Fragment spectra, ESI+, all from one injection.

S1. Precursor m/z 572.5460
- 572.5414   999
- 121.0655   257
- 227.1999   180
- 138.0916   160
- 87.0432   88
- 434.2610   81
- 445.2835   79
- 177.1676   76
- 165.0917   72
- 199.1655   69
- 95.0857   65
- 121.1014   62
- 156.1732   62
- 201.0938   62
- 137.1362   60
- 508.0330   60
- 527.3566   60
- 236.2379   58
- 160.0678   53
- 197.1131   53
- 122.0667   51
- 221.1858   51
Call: Low-mass fragments fit 165.0917 C10H13O2+, 138.0916 C8H12NO+, 121.1014 C9H13+, 121.0655 C8H9O+, 95.0857 C7H11+. Formula: undetermined. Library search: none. RT = 560 s

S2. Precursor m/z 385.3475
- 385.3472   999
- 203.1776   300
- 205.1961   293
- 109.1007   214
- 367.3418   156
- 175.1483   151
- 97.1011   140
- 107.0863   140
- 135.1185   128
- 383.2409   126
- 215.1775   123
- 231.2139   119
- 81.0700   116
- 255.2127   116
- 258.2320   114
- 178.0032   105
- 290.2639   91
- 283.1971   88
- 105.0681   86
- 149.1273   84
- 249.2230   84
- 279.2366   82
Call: Ion formula probably C27H45O+. RT = 390 s

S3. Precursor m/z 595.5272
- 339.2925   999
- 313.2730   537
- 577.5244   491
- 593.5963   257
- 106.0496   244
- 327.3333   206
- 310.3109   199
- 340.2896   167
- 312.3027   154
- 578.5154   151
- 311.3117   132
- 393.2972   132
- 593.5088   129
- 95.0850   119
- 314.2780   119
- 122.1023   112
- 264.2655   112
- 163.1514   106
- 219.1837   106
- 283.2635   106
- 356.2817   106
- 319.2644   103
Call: Composition C37H71O5+; not identified further. A better scan would help confirm this. RT = 572 s

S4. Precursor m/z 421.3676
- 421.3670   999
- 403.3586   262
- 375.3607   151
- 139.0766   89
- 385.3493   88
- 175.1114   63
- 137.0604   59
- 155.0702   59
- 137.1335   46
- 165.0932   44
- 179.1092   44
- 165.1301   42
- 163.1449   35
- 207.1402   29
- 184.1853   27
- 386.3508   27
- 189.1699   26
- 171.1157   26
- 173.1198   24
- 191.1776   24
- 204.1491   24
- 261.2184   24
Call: Composition C27H49O3+; not identified further. RT = 514 s

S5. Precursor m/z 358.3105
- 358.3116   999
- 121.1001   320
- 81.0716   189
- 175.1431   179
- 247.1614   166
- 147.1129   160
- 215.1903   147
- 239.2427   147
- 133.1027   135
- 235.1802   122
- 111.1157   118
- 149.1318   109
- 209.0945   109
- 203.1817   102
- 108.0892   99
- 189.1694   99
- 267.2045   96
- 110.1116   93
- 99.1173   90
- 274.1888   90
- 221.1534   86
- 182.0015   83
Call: Low-mass fragments fit 147.1129 C6H15N2O2+, 99.1173 C7H15+. Formula: undetermined. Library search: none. RT = 451 s

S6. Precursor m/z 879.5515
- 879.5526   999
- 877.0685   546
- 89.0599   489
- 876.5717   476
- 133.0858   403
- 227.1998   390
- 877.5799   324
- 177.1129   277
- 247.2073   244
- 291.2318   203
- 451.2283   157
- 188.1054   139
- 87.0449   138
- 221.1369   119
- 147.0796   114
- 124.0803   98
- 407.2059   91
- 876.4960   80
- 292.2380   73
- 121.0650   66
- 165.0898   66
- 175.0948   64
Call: Low-mass fragments fit 133.0858 C6H13O3+, 121.0650 C8H9O+, 89.0599 C4H9O2+. Formula: undetermined. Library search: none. RT = 370 s

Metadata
Sample origin: Homo sapiens
MS platform: maXis
Study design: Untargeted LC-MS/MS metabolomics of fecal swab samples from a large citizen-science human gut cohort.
Material: feces
Extract: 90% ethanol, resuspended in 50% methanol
Clinical group: unhealthy (not otherwise specified)
Dataset: AmericanGut3K dataset
